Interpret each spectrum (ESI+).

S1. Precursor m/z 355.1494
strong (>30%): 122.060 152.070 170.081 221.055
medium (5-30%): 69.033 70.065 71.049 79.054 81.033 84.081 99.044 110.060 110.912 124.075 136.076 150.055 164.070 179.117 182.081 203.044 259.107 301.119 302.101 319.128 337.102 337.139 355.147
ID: Best ion formula, uncertain: C16H23N2O7+. Observed at 184 s.
Peak assignments: 69.033: C4H5O+ | 70.065: C4H8N+ | 71.049: C4H7O+ | 79.054: C6H7+ | 81.033: C5H5O+ | 84.081: C5H10N+ | 99.044: C5H7O2+ | 110.060: C6H8NO+ | 122.060: C7H8NO+ | 124.075: C7H10NO+ | 136.076: C8H10NO+ | 150.055: C8H8NO2+ | 152.070: C8H10NO2+ | 164.070: C9H10NO2+ | 170.081: C8H12NO3+ | 179.117: C10H15N2O+ | 182.081: C9H12NO3+ | 221.055: C10H9N2O4+ | 259.107: C14H15N2O3+ | 302.101: C16H16NO5+ | 319.128: C16H19N2O5+ | 337.139: C16H21N2O6+ | 355.147: C16H23N2O7+ (precursor)

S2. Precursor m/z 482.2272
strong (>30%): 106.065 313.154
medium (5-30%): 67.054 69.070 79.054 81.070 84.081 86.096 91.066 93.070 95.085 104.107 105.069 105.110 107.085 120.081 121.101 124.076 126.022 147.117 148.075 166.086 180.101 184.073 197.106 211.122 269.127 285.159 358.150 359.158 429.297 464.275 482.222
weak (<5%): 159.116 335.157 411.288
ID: Fragments with one fitting formula: 147.117 C11H15+, 124.076 C7H10NO+, 121.101 C9H13+, 120.081 C8H10N+, 107.085 C8H11+, 106.065 C7H8N+, 105.069 C8H9+, 104.107 C5H14NO+, 95.085 C7H11+, 93.070 C7H9+, 86.096 C5H12N+, 84.081 C5H10N+, 81.070 C6H9+, 79.054 C6H7+, 69.070 C5H9+, 67.054 C5H7+. Often a marker: 104.107 (choline); isomers are possible. Formula candidates: C26H32N3O6+ (score 0.49, explains 87%). Observed at 313 s.

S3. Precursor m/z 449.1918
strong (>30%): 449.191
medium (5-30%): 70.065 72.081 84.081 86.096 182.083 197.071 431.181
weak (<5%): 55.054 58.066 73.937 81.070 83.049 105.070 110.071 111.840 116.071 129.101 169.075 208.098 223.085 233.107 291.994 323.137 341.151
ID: Best ion formula, uncertain: C23H25N6O4+. Observed at 212 s.
Peak assignments: 55.054: C4H7+ | 58.066: C3H8N+ | 70.065: C4H8N+ | 72.081: C4H10N+ | 81.070: C6H9+ | 83.049: C5H7O+ | 84.081: C5H10N+ | 86.096: C5H12N+ | 105.070: C8H9+ | 110.071: C5H8N3+ | 116.071: C5H10NO2+ | 129.101: C6H13N2O+ | 169.075: C11H9N2+ | 182.083: C12H10N2+• | 197.071: C12H9N2O+ | 208.098: C14H12N2+• | 233.107: C16H13N2+ | 323.137: C17H17N5O2+• | 341.151: C20H17N6+ | 431.181: C23H23N6O3+ | 449.191: C23H25N6O4+ (precursor)

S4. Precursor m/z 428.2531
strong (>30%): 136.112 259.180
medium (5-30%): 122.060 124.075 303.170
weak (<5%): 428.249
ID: Formula candidates: C24H34N3O4+ (score 0.73, explains 89%). If right, neutral C24H33N3O4, [M+H]+. Assuming C24H34N3O4+: peaks explained: 303.170 C17H23N2O3+, 259.180 C16H23N2O+, 136.112 C9H14N+, 124.075 C7H10NO+, 122.060 C7H8NO+. Observed at 334 s.

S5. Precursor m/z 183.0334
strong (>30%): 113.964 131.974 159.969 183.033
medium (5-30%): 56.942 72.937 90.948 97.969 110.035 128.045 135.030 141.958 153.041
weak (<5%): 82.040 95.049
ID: Probably not a sample metabolite as such: iron adduct ion, FeC7H13NO+. Observed at 106 s.

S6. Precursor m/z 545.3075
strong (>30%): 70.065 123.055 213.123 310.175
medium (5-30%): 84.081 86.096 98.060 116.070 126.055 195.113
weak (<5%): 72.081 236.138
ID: Best ion formula, uncertain: C27H41N6O6+. Observed at 236 s.
Peak assignments: 70.065: C4H8N+ | 84.081: C5H10N+ | 86.096: C5H12N+ | 98.060: C5H8NO+ | 116.070: C5H10NO2+ | 123.055: C6H7N2O+ | 126.055: C6H8NO2+ | 195.113: C10H15N2O2+ | 213.123: C10H17N2O3+ | 310.175: C15H24N3O4+

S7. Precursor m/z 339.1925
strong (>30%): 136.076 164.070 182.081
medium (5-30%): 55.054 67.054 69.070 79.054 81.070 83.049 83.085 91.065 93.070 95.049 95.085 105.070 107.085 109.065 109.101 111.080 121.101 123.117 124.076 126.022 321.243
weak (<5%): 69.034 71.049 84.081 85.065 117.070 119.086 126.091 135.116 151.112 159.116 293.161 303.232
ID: Fragments with one fitting formula: 136.076 C8H10NO+, 124.076 C7H10NO+, 123.117 C9H15+, 121.101 C9H13+, 111.080 C7H11O+, 109.101 C8H13+, 109.065 C7H9O+, 107.085 C8H11+, 105.070 C8H9+, 95.085 C7H11+, 95.049 C6H7O+, 93.070 C7H9+, 83.085 C6H11+, 83.049 C5H7O+, 81.070 C6H9+, 79.054 C6H7+, 69.070 C5H9+, 67.054 C5H7+, 55.054 C4H7+. Often a marker: 136.076 (tyrosine immonium); isomers are possible. Observed at 280 s.

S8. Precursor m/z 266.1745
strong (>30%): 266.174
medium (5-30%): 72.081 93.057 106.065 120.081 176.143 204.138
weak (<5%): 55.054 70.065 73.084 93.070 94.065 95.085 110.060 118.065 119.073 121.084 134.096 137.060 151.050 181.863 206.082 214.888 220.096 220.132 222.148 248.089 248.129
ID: Best ion formula, uncertain: C15H24NO3+. Observed at 222 s.
Peak assignments: 55.054: C4H7+ | 70.065: C4H8N+ | 72.081: C4H10N+ | 93.057: C6H7N+• | 93.070: C7H9+ | 94.065: C6H8N+ | 106.065: C7H8N+ | 110.060: C6H8NO+ | 118.065: C8H8N+ | 120.081: C8H10N+ | 134.096: C9H12N+ | 137.060: C8H9O2+ | 176.143: C12H18N+ | 204.138: C13H18NO+ | 220.132: C13H18NO2+ | 222.148: C13H20NO2+ | 266.174: C15H24NO3+ (precursor)

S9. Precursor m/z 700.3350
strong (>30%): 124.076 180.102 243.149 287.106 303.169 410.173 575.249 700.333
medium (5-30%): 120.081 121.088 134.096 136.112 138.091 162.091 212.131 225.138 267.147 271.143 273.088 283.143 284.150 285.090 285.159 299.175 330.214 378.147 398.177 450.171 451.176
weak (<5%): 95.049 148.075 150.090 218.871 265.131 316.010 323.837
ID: Best ion formula, uncertain: C35H50N5O8S+. Class: Tetrapyrroles and derivatives. Observed at 320 s.
Peak assignments: 95.049: C6H7O+ | 120.081: C8H10N+ | 124.076: C7H10NO+ | 134.096: C9H12N+ | 136.112: C9H14N+ | 138.091: C8H12NO+ | 148.075: C9H10NO+ | 162.091: C10H12NO+ | 180.102: C10H14NO2+ | 243.149: C15H19N2O+ | 299.175: C18H23N2O2+ | 303.169: C17H23N2O3+ | 398.177: C23H28NO3S+ | 410.173: C19H28N3O5S+ | 700.333: C35H50N5O8S+ (precursor)

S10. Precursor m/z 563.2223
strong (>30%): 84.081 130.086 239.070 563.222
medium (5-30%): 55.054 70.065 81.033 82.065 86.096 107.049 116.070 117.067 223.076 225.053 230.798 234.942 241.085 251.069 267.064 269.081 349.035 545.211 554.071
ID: Precursor loses H2O to 545.211. Fragments with one fitting formula: 130.086 C6H12NO2+, 107.049 C7H7O+, 86.096 C5H12N+, 84.081 C5H10N+, 82.065 C5H8N+, 81.033 C5H5O+, 70.065 C4H8N+, 55.054 C4H7+. Often a marker: 84.081 (lysine or pipecolate immonium); isomers are possible. Observed at 192 s.

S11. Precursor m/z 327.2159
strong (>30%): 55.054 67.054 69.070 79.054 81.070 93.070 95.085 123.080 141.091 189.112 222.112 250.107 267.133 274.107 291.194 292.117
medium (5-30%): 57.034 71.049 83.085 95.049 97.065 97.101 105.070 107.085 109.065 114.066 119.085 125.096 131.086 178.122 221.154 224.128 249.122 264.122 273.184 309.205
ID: Precursor loses H2O to 309.205, 2 H2O to 291.194, 3 H2O to 273.184. Fragments with one fitting formula: 141.091 C8H13O2+, 131.086 C10H11+, 125.096 C8H13O+, 123.080 C8H11O+, 119.085 C9H11+, 114.066 C4H8N3O+, 109.065 C7H9O+, 107.085 C8H11+, 105.070 C8H9+, 97.101 C7H13+, 97.065 C6H9O+, 95.085 C7H11+, 95.049 C6H7O+, 93.070 C7H9+, 83.085 C6H11+, 81.070 C6H9+, 79.054 C6H7+, 71.049 C4H7O+, 69.070 C5H9+, 67.054 C5H7+, 57.034 C3H5O+, 55.054 C4H7+. Observed at 262 s.

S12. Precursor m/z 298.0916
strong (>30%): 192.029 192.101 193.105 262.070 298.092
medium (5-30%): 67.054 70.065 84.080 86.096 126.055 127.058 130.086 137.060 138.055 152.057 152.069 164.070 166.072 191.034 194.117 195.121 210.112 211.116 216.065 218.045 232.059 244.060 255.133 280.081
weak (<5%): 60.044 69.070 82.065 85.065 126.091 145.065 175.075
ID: Best ion formula, uncertain: C13H16NO7+. Observed at 85 s.
Peak assignments: 60.044: C2H6NO+ | 67.054: C5H7+ | 69.070: C5H9+ | 70.065: C4H8N+ | 82.065: C5H8N+ | 84.080: C5H10N+ | 85.065: C5H9O+ | 86.096: C5H12N+ | 126.055: C6H8NO2+ | 126.091: C7H12NO+ | 130.086: C6H12NO2+ | 137.060: C8H9O2+ | 138.055: C7H8NO2+ | 145.065: C10H9O+ | 164.070: C9H10NO2+ | 175.075: C11H11O2+ | 191.034: C10H7O4+ | 192.029: C9H6NO4+ | 192.101: C11H14NO2+ | 210.112: C11H16NO3+ | 216.065: C12H10NO3+ | 218.045: C11H8NO4+ | 232.059: C12H10NO4+ | 244.060: C13H10NO4+ | 262.070: C13H12NO5+ | 280.081: C13H14NO6+ | 298.092: C13H16NO7+ (precursor)

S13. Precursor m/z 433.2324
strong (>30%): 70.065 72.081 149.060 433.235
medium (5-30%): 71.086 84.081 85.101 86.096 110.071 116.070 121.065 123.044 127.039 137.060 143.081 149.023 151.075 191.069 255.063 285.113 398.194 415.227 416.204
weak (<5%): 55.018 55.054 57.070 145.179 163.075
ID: Formula candidates: C23H33N2O6+ (score 0.80, explains 89%). Assuming C23H33N2O6+: assigned ions: 398.194 C23H28NO5+, 285.113 C17H17O4+, 191.069 C11H11O3+, 163.075 C10H11O2+, 151.075 C9H11O2+, 149.060 C9H9O2+, 149.023 C8H5O3+, 143.081 C6H11N2O2+, 137.060 C8H9O2+, 127.039 C6H7O3+, 123.044 C7H7O2+, 121.065 C8H9O+, 116.070 C5H10NO2+, 86.096 C5H12N+, 85.101 C6H13+, 84.081 C5H10N+, 72.081 C4H10N+, 71.086 C5H11+, 70.065 C4H8N+, 57.070 C4H9+, 55.054 C4H7+, 55.018 C3H3O+. Observed at 213 s.

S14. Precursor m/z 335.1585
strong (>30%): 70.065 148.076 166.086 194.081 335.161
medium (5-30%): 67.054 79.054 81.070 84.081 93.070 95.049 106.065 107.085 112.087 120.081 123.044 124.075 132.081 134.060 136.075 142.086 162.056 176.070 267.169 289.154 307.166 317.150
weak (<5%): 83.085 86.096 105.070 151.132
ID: Best ion formula, uncertain: C17H23N2O5+. This scan alone may not settle the call. Observed at 249 s.
Peak assignments: 67.054: C5H7+ | 70.065: C4H8N+ | 79.054: C6H7+ | 81.070: C6H9+ | 83.085: C6H11+ | 84.081: C5H10N+ | 86.096: C5H12N+ | 93.070: C7H9+ | 95.049: C6H7O+ | 105.070: C8H9+ | 106.065: C7H8N+ | 107.085: C8H11+ | 120.081: C8H10N+ | 123.044: C7H7O2+ | 124.075: C7H10NO+ | 132.081: C9H10N+ | 134.060: C8H8NO+ | 136.075: C8H10NO+ | 142.086: C7H12NO2+ | 148.076: C9H10NO+ | 166.086: C9H12NO2+ | 176.070: C10H10NO2+ | 194.081: C10H12NO3+ | 289.154: C16H21N2O3+ | 307.166: C16H23N2O4+ | 317.150: C17H21N2O4+ | 335.161: C17H23N2O5+ (precursor)

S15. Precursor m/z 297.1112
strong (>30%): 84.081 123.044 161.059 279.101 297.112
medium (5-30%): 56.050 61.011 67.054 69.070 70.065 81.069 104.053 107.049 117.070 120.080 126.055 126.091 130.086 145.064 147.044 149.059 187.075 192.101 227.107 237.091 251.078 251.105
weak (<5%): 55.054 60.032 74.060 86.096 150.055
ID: Precursor loses H2O to 279.101, CH2O2 to 251.105, C2H4O2 to 237.091. Formula candidates: C10H21N2O6S+ (score 0.82, explains 94%). If right, neutral C10H20N2O6S, [M+H]+. Assuming C10H21N2O6S+: assigned ions: 279.101 C10H19N2O5S+, 251.105 C9H19N2O4S+, 237.091 C8H17N2O4S+, 161.059 C10H9O2+, 150.055 C8H8NO2+, 149.059 C9H9O2+, 147.044 C9H7O2+, 145.064 C10H9O+, 130.086 C6H12NO2+, 126.091 C7H12NO+, 126.055 C6H8NO2+, 123.044 C7H7O2+, 120.080 C8H10N+, 117.070 C9H9+, 107.049 C7H7O+, 104.053 C4H10NS+, 86.096 C5H12N+, 84.081 C5H10N+, 81.069 C6H9+, 74.060 C3H8NO+, 70.065 C4H8N+, 69.070 C5H9+, 67.054 C5H7+, 61.011 C2H5S+, 56.050 C3H6N+, 55.054 C4H7+. Observed at 232 s.

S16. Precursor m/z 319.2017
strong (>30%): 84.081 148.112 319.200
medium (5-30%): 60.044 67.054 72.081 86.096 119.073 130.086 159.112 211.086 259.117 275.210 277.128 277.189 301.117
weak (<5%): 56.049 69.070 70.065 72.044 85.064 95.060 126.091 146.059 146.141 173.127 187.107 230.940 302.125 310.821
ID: Fragments with one fitting formula: 159.112 C7H15N2O2+, 148.112 C10H14N+, 130.086 C6H12NO2+, 126.091 C7H12NO+, 95.060 C5H7N2+, 86.096 C5H12N+, 85.064 C5H9O+, 84.081 C5H10N+, 72.081 C4H10N+, 72.044 C3H6NO+, 70.065 C4H8N+, 69.070 C5H9+, 67.054 C5H7+, 60.044 C2H6NO+, 56.049 C3H6N+. Often a marker: 86.096 (leucine or isoleucine immonium), 84.081 (lysine or pipecolate immonium); isomers are possible. Observed at 225 s.

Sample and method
Organism: Mus musculus
MS platform: Q Exactive
Material: feces
Extract: 70% methanol
Data set: BAAT knockout mouse metabolome
Keywords: Mouse, bile acid, BAAT
